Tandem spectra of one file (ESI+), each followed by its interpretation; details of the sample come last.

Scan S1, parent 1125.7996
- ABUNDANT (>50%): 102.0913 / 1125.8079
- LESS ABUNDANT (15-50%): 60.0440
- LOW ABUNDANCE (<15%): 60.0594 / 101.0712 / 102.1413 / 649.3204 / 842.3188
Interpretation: Small ions: 101.0712 C4H9N2O+, 60.0440 C2H6NO+. RT = 446 s

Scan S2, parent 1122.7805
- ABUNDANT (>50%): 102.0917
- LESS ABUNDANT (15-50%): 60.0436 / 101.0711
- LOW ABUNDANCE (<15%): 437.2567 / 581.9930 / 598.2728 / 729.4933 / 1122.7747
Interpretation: Small ions: 102.0917 C5H12NO+, 101.0711 C4H9N2O+, 60.0436 C2H6NO+. RT = 444 s

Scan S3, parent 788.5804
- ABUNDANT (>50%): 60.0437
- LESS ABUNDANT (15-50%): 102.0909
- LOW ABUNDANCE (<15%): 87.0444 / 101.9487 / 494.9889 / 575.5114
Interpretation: Small ions: 87.0444 C4H7O2+, 60.0437 C2H6NO+. RT = 449 s

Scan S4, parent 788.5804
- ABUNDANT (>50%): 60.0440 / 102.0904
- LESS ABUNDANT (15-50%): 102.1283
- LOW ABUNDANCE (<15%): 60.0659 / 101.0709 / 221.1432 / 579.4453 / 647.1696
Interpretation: Small ions: 102.1283 C6H16N+, 101.0709 C4H9N2O+, 60.0440 C2H6NO+. RT = 447 s

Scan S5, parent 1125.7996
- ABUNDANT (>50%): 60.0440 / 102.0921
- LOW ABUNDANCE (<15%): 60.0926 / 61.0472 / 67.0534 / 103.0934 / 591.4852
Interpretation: Small ions: 102.0921 C5H12NO+, 60.0440 C2H6NO+. RT = 442 s

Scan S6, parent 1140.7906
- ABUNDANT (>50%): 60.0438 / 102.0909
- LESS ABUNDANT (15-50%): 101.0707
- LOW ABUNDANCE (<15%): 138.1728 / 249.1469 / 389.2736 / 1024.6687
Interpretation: Small ions: 101.0707 C4H9N2O+, 60.0438 C2H6NO+. RT = 437 s

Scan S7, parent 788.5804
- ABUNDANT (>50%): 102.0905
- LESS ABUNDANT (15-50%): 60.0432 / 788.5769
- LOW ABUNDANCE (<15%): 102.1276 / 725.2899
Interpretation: Small ions: 102.1276 C6H16N+, 60.0432 C2H6NO+. RT = 449 s

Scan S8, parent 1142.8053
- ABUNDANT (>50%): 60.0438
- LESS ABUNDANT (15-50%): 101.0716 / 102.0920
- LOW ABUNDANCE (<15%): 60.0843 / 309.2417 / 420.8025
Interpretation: Small ions: 102.0920 C5H12NO+, 101.0716 C4H9N2O+, 60.0438 C2H6NO+. RT = 452 s

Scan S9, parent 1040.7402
- ABUNDANT (>50%): 151.1098 / 157.1009 [C12H13+] / 173.1288 / 197.1320 [C15H17+] / 231.1726 [C16H23O+] / 233.2272 [C17H29+] / 239.1401 / 245.1535 [C16H21O2+] / 335.2554 [C21H35O3+] / 519.1981 / 1005.6975 [C61H97O11+ loss of H2O + NH3]
- LESS ABUNDANT (15-50%): 92.0567 / 102.0897 / 121.1000 [C9H13+] / 123.0413 / 135.1139 / 307.6884 / 333.6826 / 356.3148 [C21H42NO3+] / 385.2275 / 431.3281 [C31H43O+] / 491.3856 [C34H51O2+] / 537.3898 / 616.1943 / 625.0343 / 972.6003 / 995.6016
- LOW ABUNDANCE (<15%): 457.2646 [C20H41O11+]
Interpretation: Tentative composition C61H102NO12+. RT = 442 s

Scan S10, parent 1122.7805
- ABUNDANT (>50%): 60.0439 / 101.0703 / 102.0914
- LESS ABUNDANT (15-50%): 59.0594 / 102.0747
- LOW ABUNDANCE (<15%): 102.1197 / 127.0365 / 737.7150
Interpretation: Small ions: 101.0703 C4H9N2O+, 60.0439 C2H6NO+, 59.0594 C2H7N2+. RT = 444 s

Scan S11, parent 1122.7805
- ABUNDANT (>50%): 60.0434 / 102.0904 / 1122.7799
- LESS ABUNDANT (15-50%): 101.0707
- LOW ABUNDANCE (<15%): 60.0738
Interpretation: Small ions: 101.0707 C4H9N2O+, 60.0434 C2H6NO+. RT = 446 s

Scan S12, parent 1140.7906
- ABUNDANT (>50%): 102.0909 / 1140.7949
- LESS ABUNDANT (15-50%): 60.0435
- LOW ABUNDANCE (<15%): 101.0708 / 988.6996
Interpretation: Small ions: 101.0708 C4H9N2O+, 60.0435 C2H6NO+. RT = 434 s

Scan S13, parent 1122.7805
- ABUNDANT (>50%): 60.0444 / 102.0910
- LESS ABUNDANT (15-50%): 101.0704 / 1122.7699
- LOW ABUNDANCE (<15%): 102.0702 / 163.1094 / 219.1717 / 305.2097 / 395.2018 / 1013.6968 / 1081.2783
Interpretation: Small ions: 101.0704 C4H9N2O+, 60.0444 C2H6NO+. RT = 443 s

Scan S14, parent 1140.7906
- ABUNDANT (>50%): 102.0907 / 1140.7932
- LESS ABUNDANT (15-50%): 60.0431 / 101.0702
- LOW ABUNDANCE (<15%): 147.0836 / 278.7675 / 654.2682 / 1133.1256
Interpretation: Small ions: 101.0702 C4H9N2O+, 60.0431 C2H6NO+. RT = 437 s

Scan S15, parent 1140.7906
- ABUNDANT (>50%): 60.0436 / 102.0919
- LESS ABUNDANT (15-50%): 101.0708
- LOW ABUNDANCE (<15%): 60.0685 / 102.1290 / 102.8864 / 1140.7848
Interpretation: Small ions: 102.0919 C5H12NO+, 101.0708 C4H9N2O+, 60.0436 C2H6NO+. RT = 437 s

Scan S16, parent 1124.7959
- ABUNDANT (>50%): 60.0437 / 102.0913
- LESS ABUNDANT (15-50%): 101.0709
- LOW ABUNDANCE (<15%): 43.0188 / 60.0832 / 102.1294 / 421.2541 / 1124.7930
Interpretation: Small ions: 101.0709 C4H9N2O+, 60.0437 C2H6NO+. RT = 441 s

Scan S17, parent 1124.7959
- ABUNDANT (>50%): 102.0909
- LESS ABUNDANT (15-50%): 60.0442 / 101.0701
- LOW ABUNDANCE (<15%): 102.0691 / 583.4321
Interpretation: Small ions: 101.0701 C4H9N2O+, 60.0442 C2H6NO+. RT = 439 s

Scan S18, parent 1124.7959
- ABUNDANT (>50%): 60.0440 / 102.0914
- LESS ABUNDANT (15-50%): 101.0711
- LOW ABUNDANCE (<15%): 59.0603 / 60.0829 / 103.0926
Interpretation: Small ions: 101.0711 C4H9N2O+, 60.0440 C2H6NO+. RT = 441 s

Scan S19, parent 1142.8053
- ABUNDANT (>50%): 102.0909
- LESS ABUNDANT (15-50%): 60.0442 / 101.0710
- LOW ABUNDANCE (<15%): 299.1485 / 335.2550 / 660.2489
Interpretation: Small ions: 101.0710 C4H9N2O+, 60.0442 C2H6NO+. RT = 450 s

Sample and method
Organism or sample type: Thapsia garganica
Preparation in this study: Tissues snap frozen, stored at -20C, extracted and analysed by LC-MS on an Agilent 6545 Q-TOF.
Dataset: Thapsia Chemical Defense
